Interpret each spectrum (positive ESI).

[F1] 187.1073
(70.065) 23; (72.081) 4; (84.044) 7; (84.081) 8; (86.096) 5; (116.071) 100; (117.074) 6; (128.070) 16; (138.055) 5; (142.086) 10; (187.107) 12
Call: [M+H]+ of C8H14N2O3; a weak lead is Alanyl-proline, CC(N)C(=O)N1CCCC1C(=O)O or something close to it. Likely class: Carboxylic acids and derivatives. Estimated probability 0.69. Elutes at 0.3 min.
Peak formulas, by exact mass: 70.065 C4H8N+; 72.081 C4H10N+; 84.044 C4H6NO+; 84.081 C5H10N+; 86.096 C5H12N+; 116.071 C5H10NO2+ loss of C3H5NO; 128.070 C6H10NO2+ loss of C2H5NO; 138.055 C7H8NO2+ loss of CH7NO; 142.086 C7H12NO2+ loss of CH3NO; 187.107 precursor
Structure candidates for C8H14N2O3 [M+H]+, most likely first: 0.69 Alanyl-proline, CC(N)C(=O)N1CCCC1C(=O)O; 0.31 not listed

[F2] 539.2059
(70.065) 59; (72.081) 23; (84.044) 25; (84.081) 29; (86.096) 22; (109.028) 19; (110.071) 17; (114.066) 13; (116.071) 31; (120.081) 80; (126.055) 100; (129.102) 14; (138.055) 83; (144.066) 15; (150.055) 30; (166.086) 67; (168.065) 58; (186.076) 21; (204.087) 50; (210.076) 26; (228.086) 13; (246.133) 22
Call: [M+H]+ of C21H34N2O14; a weak lead is (NAG)(DAM)-None, CC(=O)NC1C(OC2C(COC(C)=O)OC(O)C(NC(C)=O)C2OC(C)C(=O)O)OC(CO)C(O)C1O or something close to it. Likely class: Organooxygen compounds. This scan alone may not settle the call. Estimated probability 0.65. Elutes at 0.5 min.
Peak formulas, by exact mass: 70.065 C4H8N+; 72.081 C4H10N+; 84.044 C4H6NO+; 84.081 C5H10N+; 86.096 C5H12N+; 109.028 C6H5O2+; 116.071 C5H10NO2+; 120.081 C8H10N+; 126.055 C6H8NO2+; 129.102 C6H13N2O+; 138.055 C7H8NO2+; 144.066 C6H10NO3+; 150.055 C8H8NO2+; 166.086 C9H12NO2+; 168.065 C8H10NO3+; 186.076 C8H12NO4+; 204.087 C8H14NO5+; 210.076 C10H12NO4+; 228.086 C10H14NO5+; 246.133 C11H20NO5+
Structure candidates for C21H34N2O14 [M+H]+, most likely first: 0.38 (NAG)(DAM)-None, CC(=O)NC1C(OC2C(COC(C)=O)OC(O)C(NC(C)=O)C2OC(C)C(=O)O)OC(CO)C(O)C1O; 0.03 (DAG)(NAM)-None, CC(=O)NC1C(OC2C(CO)OC(O)C(NC(C)=O)C2OC(C)C(=O)O)OC(COC(C)=O)C(O)C1O; 0.59 not listed

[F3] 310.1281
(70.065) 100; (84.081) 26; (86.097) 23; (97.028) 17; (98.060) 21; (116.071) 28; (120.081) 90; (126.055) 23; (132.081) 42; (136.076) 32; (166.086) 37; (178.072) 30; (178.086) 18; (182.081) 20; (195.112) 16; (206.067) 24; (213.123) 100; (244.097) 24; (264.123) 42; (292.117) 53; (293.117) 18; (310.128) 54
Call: Tentative composition C15H20NO6+. Estimated probability 0.78. Elutes at 0.5 min.
Peak formulas, by exact mass: 70.065 C4H8N+; 84.081 C5H10N+; 86.097 C5H12N+; 97.028 C5H5O2+; 98.060 C5H8NO+; 116.071 C5H10NO2+; 120.081 C8H10N+; 126.055 C6H8NO2+; 132.081 C9H10N+; 136.076 C8H10NO+; 166.086 C9H12NO2+; 178.086 C10H12NO2+; 182.081 C9H12NO3+; 206.067 C7H12NO6+; 244.097 C14H14NO3+ loss of CH6O3; 264.123 C14H18NO4+ loss of CH2O2; 292.117 C15H18NO5+ loss of H2O; 310.128 precursor

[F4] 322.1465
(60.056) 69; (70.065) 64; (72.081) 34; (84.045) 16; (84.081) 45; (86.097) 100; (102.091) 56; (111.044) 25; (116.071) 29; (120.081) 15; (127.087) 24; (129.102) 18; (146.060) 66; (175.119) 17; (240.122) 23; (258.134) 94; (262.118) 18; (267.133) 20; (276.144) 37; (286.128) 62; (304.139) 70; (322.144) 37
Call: Small ions: 120.081 C8H10N+, 116.071 C5H10NO2+, 86.097 C5H12N+, 84.081 C5H10N+, 84.045 C4H6NO+, 72.081 C4H10N+, 70.065 C4H8N+. Elutes at 0.6 min.

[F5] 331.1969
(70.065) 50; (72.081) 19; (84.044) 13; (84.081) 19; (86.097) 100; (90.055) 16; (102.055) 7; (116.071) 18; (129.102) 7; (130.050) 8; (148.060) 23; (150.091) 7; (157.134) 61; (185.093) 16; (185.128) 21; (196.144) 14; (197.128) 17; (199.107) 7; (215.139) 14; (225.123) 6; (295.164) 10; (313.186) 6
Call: [M+H]+ of C14H26N4O5; a weak lead is Asn-Val-Val, CC(C)C(NC(=O)C(NC(=O)C(N)CC(N)=O)C(C)C)C(=O)O or something close to it. This scan alone may not settle the call. Estimated probability 0.51. Elutes at 0.6 min.
Peak formulas, by exact mass: 70.065 C4H8N+; 72.081 C4H10N+; 84.044 C4H6NO+; 84.081 C5H10N+; 86.097 C5H12N+; 90.055 C3H8NO2+; 102.055 C4H8NO2+; 116.071 C5H10NO2+; 129.102 C6H13N2O+; 130.050 C5H8NO3+; 148.060 C5H10NO4+; 150.091 C9H12NO+; 157.134 C8H17N2O+; 185.093 C8H13N2O3+; 185.128 C9H17N2O2+; 196.144 C10H18N3O+; 197.128 C10H17N2O2+; 199.107 C9H15N2O3+; 215.139 C10H19N2O3+; 225.123 C11H17N2O3+; 313.186 C14H25N4O4+ loss of H2O
Structure candidates for C14H26N4O5 [M+H]+, most likely first: 0.30 Asn-Val-Val, CC(C)C(NC(=O)C(NC(=O)C(N)CC(N)=O)C(C)C)C(=O)O; 0.70 not listed

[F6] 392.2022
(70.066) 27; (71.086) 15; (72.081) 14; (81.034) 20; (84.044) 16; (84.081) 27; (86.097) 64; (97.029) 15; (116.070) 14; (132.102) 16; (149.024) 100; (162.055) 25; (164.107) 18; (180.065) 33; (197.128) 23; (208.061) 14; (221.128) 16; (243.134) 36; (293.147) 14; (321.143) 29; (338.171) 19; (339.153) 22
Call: Losses from the precursor: 3 H2O to 338.171. Small ions: 132.102 C6H14NO2+, 116.070 C5H10NO2+, 97.029 C5H5O2+, 86.097 C5H12N+, 84.081 C5H10N+, 84.044 C4H6NO+, 81.034 C5H5O+, 72.081 C4H10N+, 71.086 C5H11+, 70.066 C4H8N+. Elutes at 0.8 min.

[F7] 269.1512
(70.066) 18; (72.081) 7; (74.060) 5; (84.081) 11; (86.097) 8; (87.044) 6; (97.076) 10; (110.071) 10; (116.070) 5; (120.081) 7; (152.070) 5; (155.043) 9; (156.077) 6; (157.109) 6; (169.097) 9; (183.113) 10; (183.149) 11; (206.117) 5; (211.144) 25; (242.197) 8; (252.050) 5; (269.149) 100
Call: Tentative composition C13H21N2O4+. This scan alone may not settle the call. Estimated probability 0.70. Elutes at 0.8 min.
Peak formulas, by exact mass: 70.066 C4H8N+; 72.081 C4H10N+; 74.060 C3H8NO+; 84.081 C5H10N+; 86.097 C5H12N+; 87.044 C4H7O2+; 97.076 C5H9N2+; 116.070 C5H10NO2+; 120.081 C8H10N+; 152.070 C8H10NO2+; 169.097 C8H13N2O2+; 183.113 C9H15N2O2+ loss of C4H6O2; 183.149 C10H19N2O+ loss of C3H2O3; 206.117 C12H16NO2+ loss of CH5NO2; 211.144 C11H19N2O2+ loss of C2H2O2; 269.149 precursor

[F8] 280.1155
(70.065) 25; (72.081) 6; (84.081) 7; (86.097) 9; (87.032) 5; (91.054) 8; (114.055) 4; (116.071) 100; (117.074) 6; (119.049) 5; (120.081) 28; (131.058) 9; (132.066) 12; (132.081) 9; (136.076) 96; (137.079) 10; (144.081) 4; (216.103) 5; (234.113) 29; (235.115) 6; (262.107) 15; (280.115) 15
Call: Small ions: 136.076 C8H10NO+, 132.066 C5H10NO3+, 120.081 C8H10N+, 116.071 C5H10NO2+, 91.054 C7H7+, 86.097 C5H12N+, 84.081 C5H10N+, 72.081 C4H10N+, 70.065 C4H8N+. Elutes at 0.8 min.

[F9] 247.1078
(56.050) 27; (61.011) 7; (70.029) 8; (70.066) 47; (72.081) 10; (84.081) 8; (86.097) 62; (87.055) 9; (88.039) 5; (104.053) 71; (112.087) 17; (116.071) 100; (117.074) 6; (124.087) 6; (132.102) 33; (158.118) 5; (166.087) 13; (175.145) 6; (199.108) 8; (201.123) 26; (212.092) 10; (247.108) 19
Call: Small ions: 88.039 C3H6NO2+, 87.055 C3H7N2O+, 84.081 C5H10N+, 72.081 C4H10N+, 70.066 C4H8N+, 70.029 C3H4NO+, 56.050 C3H6N+. Elutes at 0.8 min.

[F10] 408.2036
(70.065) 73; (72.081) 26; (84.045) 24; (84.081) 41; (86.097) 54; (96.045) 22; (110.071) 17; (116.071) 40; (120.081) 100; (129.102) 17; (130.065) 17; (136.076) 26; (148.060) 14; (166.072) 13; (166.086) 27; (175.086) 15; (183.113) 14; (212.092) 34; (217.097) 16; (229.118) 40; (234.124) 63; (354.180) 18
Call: Tentative formulas, best first: C20H31N3O4P+ (score 0.62, explains 100%). Top candidate: [M+H]+ of C20H30N3O4P. If C20H31N3O4P+: peaks explained: 175.086 C10H11N2O+, 136.076 C8H10NO+, 130.065 C9H8N+, 129.102 C6H13N2O+, 120.081 C8H10N+, 110.071 C5H8N3+, 96.045 C5H6NO+, 86.097 C5H12N+, 84.081 C5H10N+, 84.045 C4H6NO+, 72.081 C4H10N+, 70.065 C4H8N+. Elutes at 0.9 min.

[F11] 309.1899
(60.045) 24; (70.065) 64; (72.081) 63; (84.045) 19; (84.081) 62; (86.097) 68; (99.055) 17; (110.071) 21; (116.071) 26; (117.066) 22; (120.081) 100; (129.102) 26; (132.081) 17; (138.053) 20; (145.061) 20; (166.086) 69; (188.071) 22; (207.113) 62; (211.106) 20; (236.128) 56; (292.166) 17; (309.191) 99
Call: Small ions: 129.102 C6H13N2O+, 117.066 C4H9N2O2+, 116.071 C5H10NO2+, 99.055 C4H7N2O+, 86.097 C5H12N+, 84.081 C5H10N+, 84.045 C4H6NO+, 72.081 C4H10N+, 70.065 C4H8N+, 60.045 C2H6NO+. Elutes at 0.9 min.

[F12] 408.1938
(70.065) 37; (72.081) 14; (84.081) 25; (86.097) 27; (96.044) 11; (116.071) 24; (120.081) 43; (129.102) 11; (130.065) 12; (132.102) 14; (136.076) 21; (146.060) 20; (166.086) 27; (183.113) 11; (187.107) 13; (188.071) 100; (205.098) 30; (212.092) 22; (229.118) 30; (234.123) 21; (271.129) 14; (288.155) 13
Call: Small ions: 130.065 C9H8N+, 120.081 C8H10N+, 116.071 C5H10NO2+, 96.044 C5H6NO+, 86.097 C5H12N+, 84.081 C5H10N+, 72.081 C4H10N+, 70.065 C4H8N+. Elutes at 0.9 min.

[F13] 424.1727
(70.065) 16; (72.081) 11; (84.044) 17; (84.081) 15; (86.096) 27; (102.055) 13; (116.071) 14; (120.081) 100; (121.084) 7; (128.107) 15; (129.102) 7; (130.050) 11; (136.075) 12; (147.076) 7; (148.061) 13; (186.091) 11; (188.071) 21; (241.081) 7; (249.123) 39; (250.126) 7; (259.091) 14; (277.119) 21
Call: [M+H]+ of C19H25N3O8; a weak lead is Phe-Glu-Glu, NC(Cc1ccccc1)C(=O)NC(CCC(=O)O)C(=O)NC(CCC(=O)O)C(=O)O or something close to it. Estimated probability 0.52. Elutes at 1.0 min.
Peak formulas, by exact mass: 70.065 C4H8N+; 72.081 C4H10N+; 84.044 C4H6NO+; 84.081 C5H10N+; 86.096 C5H12N+; 102.055 C4H8NO2+; 116.071 C5H10NO2+; 120.081 C8H10N+; 128.107 C7H14NO+; 129.102 C6H13N2O+; 130.050 C5H8NO3+; 136.075 C8H10NO+; 147.076 C5H11N2O3+; 148.061 C5H10NO4+; 186.091 C12H12NO+; 188.071 C11H10NO2+; 241.081 C10H13N2O5+; 249.123 C13H17N2O3+; 259.091 C10H15N2O6+; 277.119 C14H17N2O4+
Structure candidates for C19H25N3O8 [M+H]+, most likely first: 0.39 Phe-Glu-Glu, NC(Cc1ccccc1)C(=O)NC(CCC(=O)O)C(=O)NC(CCC(=O)O)C(=O)O; 0.09 Glu-Phe-Glu, NC(CCC(=O)O)C(=O)NC(Cc1ccccc1)C(=O)NC(CCC(=O)O)C(=O)O; 0.52 not listed

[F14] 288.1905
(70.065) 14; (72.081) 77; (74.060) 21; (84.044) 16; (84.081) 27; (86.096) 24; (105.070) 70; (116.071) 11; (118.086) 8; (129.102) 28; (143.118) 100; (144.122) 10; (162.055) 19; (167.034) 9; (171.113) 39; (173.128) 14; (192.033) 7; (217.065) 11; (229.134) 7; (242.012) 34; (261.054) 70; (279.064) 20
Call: [M+H]+ of C13H25N3O4; a weak lead is Ala-Val-Val, CC(N)C(=O)NC(C(=O)NC(C(=O)O)C(C)C)C(C)C or something close to it. Estimated probability 0.50. Elutes at 1.0 min.
Peak formulas, by exact mass: 70.065 C4H8N+; 72.081 C4H10N+; 74.060 C3H8NO+; 84.044 C4H6NO+; 84.081 C5H10N+; 86.096 C5H12N+; 105.070 C8H9+; 116.071 C5H10NO2+; 118.086 C5H12NO2+; 129.102 C6H13N2O+; 143.118 C7H15N2O+; 171.113 C8H15N2O2+; 173.128 C8H17N2O2+
Structure candidates for C13H25N3O4 [M+H]+, most likely first: 0.50 Ala-Val-Val, CC(N)C(=O)NC(C(=O)NC(C(=O)O)C(C)C)C(C)C; 0.50 not listed

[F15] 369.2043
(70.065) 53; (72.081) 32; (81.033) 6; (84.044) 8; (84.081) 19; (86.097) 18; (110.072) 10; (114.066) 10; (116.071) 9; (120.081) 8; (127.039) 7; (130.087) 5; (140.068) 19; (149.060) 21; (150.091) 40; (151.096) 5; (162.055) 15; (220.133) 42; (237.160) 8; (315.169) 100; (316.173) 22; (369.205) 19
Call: Small ions: 130.087 C6H12NO2+, 120.081 C8H10N+, 116.071 C5H10NO2+, 86.097 C5H12N+, 84.081 C5H10N+, 84.044 C4H6NO+, 72.081 C4H10N+, 70.065 C4H8N+. Elutes at 1.0 min.

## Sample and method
Source: Mus musculus
MS platform: Q Exactive
Study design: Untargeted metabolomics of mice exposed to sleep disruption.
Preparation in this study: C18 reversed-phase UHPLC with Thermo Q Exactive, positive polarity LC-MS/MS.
Treatment: sleep disruption (group not specified)
Strain: C57BL/6N
Method: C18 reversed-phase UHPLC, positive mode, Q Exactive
Title: ONR MouseStudy
